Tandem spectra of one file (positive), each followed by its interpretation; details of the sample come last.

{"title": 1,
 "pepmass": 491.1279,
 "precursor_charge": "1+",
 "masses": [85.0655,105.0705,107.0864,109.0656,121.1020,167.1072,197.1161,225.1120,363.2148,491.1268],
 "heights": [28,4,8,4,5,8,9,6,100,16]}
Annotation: By mass alone: 107.0864 C8H11+, 85.0655 C5H9O+. It comes off at 366 s.

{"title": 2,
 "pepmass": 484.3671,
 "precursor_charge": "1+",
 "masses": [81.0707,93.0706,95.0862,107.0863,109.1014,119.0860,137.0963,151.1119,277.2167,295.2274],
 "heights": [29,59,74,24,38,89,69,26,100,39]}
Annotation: By mass alone: 119.0860 C9H11+, 109.1014 C8H13+, 107.0863 C8H11+, 95.0862 C7H11+, 93.0706 C7H9+, 81.0707 C6H9+. It comes off at 376 s.

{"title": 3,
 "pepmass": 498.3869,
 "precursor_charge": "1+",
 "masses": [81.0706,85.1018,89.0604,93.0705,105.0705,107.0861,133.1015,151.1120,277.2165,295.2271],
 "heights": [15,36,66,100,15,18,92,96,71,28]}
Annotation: By mass alone: 133.1015 C10H13+, 107.0861 C8H11+, 105.0705 C8H9+, 93.0705 C7H9+, 89.0604 C4H9O2+, 85.1018 C6H13+, 81.0706 C6H9+. Often a marker: 89.0604 (polyethylene glycol unit); isomers are possible. It comes off at 384 s.

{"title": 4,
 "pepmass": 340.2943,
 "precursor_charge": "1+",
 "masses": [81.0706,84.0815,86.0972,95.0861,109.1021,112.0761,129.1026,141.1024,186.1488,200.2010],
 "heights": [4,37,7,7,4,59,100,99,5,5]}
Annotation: By mass alone: 129.1026 C6H13N2O+, 112.0761 C6H10NO+, 95.0861 C7H11+, 86.0972 C5H12N+, 84.0815 C5H10N+. Often a marker: 84.0815 (lysine or pipecolate immonium); isomers are possible. It comes off at 391 s.

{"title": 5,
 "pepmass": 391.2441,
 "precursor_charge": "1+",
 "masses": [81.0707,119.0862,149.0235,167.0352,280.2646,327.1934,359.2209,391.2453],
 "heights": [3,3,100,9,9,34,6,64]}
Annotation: Tentative composition C21H36NaO5+. Confidence 0.68. It comes off at 392 s.
Peak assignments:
- 149.0235 C8H5O3+
- 167.0352 C8H7O4+
- 359.2209 C20H32NaO4+ (CH4O lost)
- 391.2453 C21H36NaO5+ (precursor)

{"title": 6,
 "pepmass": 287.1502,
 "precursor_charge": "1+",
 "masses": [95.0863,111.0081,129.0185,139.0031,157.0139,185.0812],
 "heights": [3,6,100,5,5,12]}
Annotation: Tentative composition C14H23O6+. Confidence 0.85. It comes off at 403 s.
Peak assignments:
- 111.0081 C5H3O3+ (C9H20O3 lost)
- 129.0185 C5H5O4+ (C9H18O2 lost)
- 157.0139 C6H5O5+ (C8H18O lost)
- 185.0812 C9H13O4+ (C5H10O2 lost)

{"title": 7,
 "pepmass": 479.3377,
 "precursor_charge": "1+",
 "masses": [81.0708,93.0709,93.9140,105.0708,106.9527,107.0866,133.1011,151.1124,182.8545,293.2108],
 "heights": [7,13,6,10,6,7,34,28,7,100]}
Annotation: Tentative composition C28H47O6+. It comes off at 405 s.

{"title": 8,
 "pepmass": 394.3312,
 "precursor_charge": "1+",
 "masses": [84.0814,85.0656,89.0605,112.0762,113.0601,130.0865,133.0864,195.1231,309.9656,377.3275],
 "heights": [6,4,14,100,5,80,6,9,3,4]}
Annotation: Likely formula C24H43NO3 ([M+H]+, ion C24H44NO3+). Confidence 0.85. It comes off at 454 s.
Peak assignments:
- 84.0814 C5H10N+
- 112.0762 C6H10NO+
- 113.0601 C6H9O2+
- 130.0865 C6H12NO2+

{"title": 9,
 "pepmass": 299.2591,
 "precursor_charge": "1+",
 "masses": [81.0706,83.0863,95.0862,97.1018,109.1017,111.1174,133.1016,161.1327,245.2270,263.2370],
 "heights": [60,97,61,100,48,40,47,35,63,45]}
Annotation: Composition C18H35O3+; not identified further. Confidence 1.00. It comes off at 454 s.
Peak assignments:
- 81.0706 C6H9+
- 83.0863 C6H11+
- 95.0862 C7H11+
- 97.1018 C7H13+
- 109.1017 C8H13+ (C10H22O3 lost)
- 111.1174 C8H15+ (C10H20O3 lost)
- 133.1016 C10H13+ (C8H22O3 lost)
- 161.1327 C12H17+ (C6H18O3 lost)
- 245.2270 C18H29+ (3 H2O lost)

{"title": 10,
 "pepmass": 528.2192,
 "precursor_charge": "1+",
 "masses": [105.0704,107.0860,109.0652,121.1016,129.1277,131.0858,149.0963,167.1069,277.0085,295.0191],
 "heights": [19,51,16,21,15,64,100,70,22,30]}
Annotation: Candidate ion formulas, none certain: C23H34N3O11+, score 0.39. By mass alone: 131.0858 C10H11+, 129.1277 C8H17O+, 121.1016 C9H13+, 109.0652 C7H9O+, 107.0860 C8H11+, 105.0704 C8H9+. It comes off at 502 s.

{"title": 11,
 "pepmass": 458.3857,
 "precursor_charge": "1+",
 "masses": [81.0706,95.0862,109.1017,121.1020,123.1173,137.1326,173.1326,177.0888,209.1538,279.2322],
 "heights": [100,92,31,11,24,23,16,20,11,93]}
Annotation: Candidate ion formulas, none certain: C26H52NO5+, score 0.33. By mass alone: 173.1326 C13H17+, 137.1326 C10H17+, 123.1173 C9H15+, 121.1020 C9H13+, 109.1017 C8H13+, 95.0862 C7H11+, 81.0706 C6H9+. It comes off at 523 s.

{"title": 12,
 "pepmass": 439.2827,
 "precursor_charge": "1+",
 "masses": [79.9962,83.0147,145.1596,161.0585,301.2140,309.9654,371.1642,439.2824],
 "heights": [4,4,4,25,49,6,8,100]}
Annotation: Likely formula C26H40O4 ([M+Na]+, ion C26H40NaO4+). Confidence 0.74. It comes off at 525 s.
Peak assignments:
- 145.1596 C9H21O+
- 161.0585 C8H10NaO2+
- 301.2140 C18H30NaO2+ (C8H10O2 lost)
- 439.2824 C26H40NaO4+ (precursor)

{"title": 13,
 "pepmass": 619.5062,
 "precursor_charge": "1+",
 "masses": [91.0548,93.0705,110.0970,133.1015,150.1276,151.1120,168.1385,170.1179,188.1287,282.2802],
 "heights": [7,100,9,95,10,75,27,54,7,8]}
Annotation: Candidate ion formulas, none certain: C37H67N2O5+, score 0.38. By mass alone: 133.1015 C10H13+, 110.0970 C7H12N+, 93.0705 C7H9+, 91.0548 C7H7+. It comes off at 528 s.

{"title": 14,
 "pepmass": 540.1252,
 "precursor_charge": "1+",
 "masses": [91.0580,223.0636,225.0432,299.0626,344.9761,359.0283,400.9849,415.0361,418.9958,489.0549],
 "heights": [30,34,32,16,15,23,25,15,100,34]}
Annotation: Reads as siloxane background ion. Confidence 0.95. It comes off at 535 s.

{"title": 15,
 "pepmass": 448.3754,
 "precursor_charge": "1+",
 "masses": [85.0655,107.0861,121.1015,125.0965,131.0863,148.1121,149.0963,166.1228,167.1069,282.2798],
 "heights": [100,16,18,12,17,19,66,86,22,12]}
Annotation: Candidate ion formulas, none certain: C23H50N3O5+, score 0.25. By mass alone: 148.1121 C10H14N+, 131.0863 C10H11+, 125.0965 C8H13O+, 121.1015 C9H13+, 107.0861 C8H11+, 85.0655 C5H9O+. It comes off at 536 s.

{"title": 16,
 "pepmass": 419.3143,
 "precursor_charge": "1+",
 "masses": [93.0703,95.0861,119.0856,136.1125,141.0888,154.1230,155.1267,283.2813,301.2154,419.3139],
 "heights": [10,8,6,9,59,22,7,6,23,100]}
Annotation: By mass alone: 136.1125 C9H14N+, 119.0856 C9H11+, 95.0861 C7H11+, 93.0703 C7H9+. It comes off at 548 s.

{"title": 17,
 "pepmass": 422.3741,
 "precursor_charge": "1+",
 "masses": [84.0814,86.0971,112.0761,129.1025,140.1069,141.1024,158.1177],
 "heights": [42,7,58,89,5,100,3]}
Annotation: Candidate ion formulas, none certain: C25H48N3O2+, score 0.81. If right, neutral C25H47N3O2, [M+H]+. Assuming C25H48N3O2+: assigned ions: 141.1024 C7H13N2O+, 140.1069 C8H14NO+, 129.1025 C6H13N2O+, 112.0761 C6H10NO+, 86.0971 C5H12N+, 84.0814 C5H10N+. It comes off at 549 s.

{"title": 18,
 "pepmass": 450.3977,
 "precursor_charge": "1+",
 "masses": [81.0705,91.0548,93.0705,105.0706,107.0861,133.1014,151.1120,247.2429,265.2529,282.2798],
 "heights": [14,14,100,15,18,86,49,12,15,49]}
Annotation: By mass alone: 133.1014 C10H13+, 107.0861 C8H11+, 105.0706 C8H9+, 93.0705 C7H9+, 91.0548 C7H7+, 81.0705 C6H9+. It comes off at 550 s.

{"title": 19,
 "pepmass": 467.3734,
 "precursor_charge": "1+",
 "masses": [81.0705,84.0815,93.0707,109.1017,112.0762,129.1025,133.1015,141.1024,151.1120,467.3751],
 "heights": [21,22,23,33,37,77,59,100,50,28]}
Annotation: By mass alone: 133.1015 C10H13+, 129.1025 C6H13N2O+, 112.0762 C6H10NO+, 109.1017 C8H13+, 93.0707 C7H9+, 84.0815 C5H10N+, 81.0705 C6H9+. Often a marker: 84.0815 (lysine or pipecolate immonium); isomers are possible. It comes off at 551 s.

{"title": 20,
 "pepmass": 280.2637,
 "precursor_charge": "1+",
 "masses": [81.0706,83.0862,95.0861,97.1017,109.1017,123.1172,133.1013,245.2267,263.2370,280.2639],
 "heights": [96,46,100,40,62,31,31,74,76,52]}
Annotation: Likely the lipid FA 18:2 amide (C18H33NO, [M+H]+). Confidence 0.79. It comes off at 559 s.
Peak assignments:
- 81.0706 C6H9+ (C12H25NO lost)
- 83.0862 C6H11+ (C12H23NO lost)
- 95.0861 C7H11+ (C11H23NO lost)
- 97.1017 C7H13+ (C11H21NO lost)
- 109.1017 C8H13+ (C10H21NO lost)
- 123.1172 C9H15+ (C9H19NO lost)
- 133.1013 C10H13+ (C8H21NO lost)
- 245.2267 C18H29+ (H2O + NH3 lost)
- 280.2639 C18H34NO+ (precursor)

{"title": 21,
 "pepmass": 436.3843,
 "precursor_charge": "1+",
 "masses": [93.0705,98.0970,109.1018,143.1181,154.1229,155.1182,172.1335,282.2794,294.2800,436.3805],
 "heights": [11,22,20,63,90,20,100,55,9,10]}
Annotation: By mass alone: 109.1018 C8H13+, 98.0970 C6H12N+, 93.0705 C7H9+. It comes off at 563 s.

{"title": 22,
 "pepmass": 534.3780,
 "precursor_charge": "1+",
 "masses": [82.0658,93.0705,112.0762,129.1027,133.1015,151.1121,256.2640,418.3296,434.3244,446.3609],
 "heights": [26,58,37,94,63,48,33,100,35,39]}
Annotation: By mass alone: 133.1015 C10H13+, 129.1027 C6H13N2O+, 112.0762 C6H10NO+, 93.0705 C7H9+, 82.0658 C5H8N+. It comes off at 577 s.

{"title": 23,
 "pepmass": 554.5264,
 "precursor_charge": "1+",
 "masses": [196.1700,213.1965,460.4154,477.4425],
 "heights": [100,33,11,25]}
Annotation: Candidate ion formulas, none certain: C33H68N3O3+, score 0.10. It comes off at 580 s.

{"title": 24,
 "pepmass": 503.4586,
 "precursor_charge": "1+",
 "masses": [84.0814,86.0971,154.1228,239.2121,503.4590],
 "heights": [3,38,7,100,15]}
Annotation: Candidate ion formulas, none certain: C32H59N2O2+, score 0.77. If right, neutral C32H58N2O2, [M+H]+. Assuming C32H59N2O2+: main product ions: 239.2121 C14H27N2O+, 154.1228 C9H16NO+, 86.0971 C5H12N+. It comes off at 583 s.

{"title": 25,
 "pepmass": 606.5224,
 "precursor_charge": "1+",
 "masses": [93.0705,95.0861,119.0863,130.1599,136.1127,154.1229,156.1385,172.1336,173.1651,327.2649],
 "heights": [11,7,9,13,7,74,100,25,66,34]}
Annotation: By mass alone: 136.1127 C9H14N+, 130.1599 C8H20N+, 119.0863 C9H11+, 95.0861 C7H11+, 93.0705 C7H9+. It comes off at 586 s.

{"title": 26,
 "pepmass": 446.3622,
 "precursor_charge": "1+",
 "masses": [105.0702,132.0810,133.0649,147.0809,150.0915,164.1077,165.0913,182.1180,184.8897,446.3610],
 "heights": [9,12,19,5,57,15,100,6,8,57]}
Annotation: Candidate ion formulas, none certain: C28H48NO3+, score 0.66. If right, neutral C28H47NO3, [M+H]+. Assuming C28H48NO3+: fragments: 182.1180 C10H16NO2+, 165.0913 C10H13O2+, 164.1077 C10H14NO+, 150.0915 C9H12NO+, 147.0809 C10H11O+, 133.0649 C9H9O+, 132.0810 C9H10N+, 105.0702 C8H9+. It comes off at 587 s.

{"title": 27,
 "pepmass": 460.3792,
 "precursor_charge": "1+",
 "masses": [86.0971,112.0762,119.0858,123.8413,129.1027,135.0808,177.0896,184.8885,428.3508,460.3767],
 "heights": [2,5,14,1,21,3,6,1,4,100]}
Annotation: By mass alone: 135.0808 C9H11O+, 129.1027 C6H13N2O+, 119.0858 C9H11+, 112.0762 C6H10NO+, 86.0971 C5H12N+. It comes off at 592 s.

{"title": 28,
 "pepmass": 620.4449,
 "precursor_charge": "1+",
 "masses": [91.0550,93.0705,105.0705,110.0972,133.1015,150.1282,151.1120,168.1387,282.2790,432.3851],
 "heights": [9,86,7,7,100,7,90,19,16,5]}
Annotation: Candidate ion formulas, none certain: C36H63NO5P+, score 0.23. By mass alone: 150.1282 C10H16N+, 133.1015 C10H13+, 110.0972 C7H12N+, 105.0705 C8H9+, 93.0705 C7H9+, 91.0550 C7H7+. It comes off at 595 s.

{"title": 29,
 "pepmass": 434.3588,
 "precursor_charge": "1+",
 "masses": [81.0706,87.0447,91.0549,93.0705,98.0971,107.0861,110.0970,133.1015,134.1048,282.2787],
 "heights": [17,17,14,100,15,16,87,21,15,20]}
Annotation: Candidate ion formulas, none certain: C22H48N3O5+, score 0.37. By mass alone: 133.1015 C10H13+, 110.0970 C7H12N+, 107.0861 C8H11+, 98.0971 C6H12N+, 93.0705 C7H9+, 91.0549 C7H7+, 87.0447 C4H7O2+, 81.0706 C6H9+. It comes off at 597 s.

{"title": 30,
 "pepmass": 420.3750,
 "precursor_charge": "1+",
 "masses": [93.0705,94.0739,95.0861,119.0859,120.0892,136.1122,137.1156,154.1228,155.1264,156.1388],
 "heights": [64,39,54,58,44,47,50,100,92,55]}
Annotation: By mass alone: 156.1388 C9H18NO+, 136.1122 C9H14N+, 119.0859 C9H11+, 95.0861 C7H11+, 93.0705 C7H9+. It comes off at 598 s.

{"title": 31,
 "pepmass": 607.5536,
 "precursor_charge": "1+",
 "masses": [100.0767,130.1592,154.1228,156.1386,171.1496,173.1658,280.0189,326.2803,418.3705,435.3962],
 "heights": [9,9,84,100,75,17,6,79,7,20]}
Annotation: By mass alone: 173.1658 C9H21N2O+, 130.1592 C8H20N+, 100.0767 C5H10NO+. It comes off at 600 s.

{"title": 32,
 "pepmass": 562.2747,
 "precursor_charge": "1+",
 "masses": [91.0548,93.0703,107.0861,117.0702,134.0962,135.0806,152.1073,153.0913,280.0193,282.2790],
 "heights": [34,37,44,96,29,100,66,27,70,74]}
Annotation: By mass alone: 117.0702 C9H9+, 107.0861 C8H11+, 93.0703 C7H9+, 91.0548 C7H7+. Often a marker: 91.0548 (benzyl or tropylium); isomers are possible. It comes off at 606 s.

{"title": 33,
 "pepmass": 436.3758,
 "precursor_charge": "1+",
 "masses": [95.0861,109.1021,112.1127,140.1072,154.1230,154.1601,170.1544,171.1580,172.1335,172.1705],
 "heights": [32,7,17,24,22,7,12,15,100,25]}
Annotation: By mass alone: 172.1705 C10H22NO+, 154.1601 C10H20N+, 112.1127 C7H14N+, 109.1021 C8H13+, 95.0861 C7H11+. It comes off at 612 s.

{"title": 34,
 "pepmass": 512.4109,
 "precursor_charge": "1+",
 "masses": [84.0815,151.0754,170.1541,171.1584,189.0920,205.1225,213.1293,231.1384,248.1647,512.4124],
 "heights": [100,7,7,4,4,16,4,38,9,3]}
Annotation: Candidate ion formulas, none certain: C33H54NO3+, score 0.85. Assuming C33H54NO3+: main product ions: 248.1647 C15H22NO2+, 231.1384 C15H19O2+, 213.1293 C15H17O+, 205.1225 C13H17O2+, 170.1541 C10H20NO+, 151.0754 C9H11O2+, 84.0815 C5H10N+. It comes off at 613 s.

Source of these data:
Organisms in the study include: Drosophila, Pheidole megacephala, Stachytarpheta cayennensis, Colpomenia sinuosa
Mass spectrometer: Q Exactive
Run details: material: seawater dissolved organic matter; method: C18 reverse phase, positive mode, Q Exactive; latitude and longitude as deposited: 21.64 N, 158.07 W; extract: methanol (100%)
Study: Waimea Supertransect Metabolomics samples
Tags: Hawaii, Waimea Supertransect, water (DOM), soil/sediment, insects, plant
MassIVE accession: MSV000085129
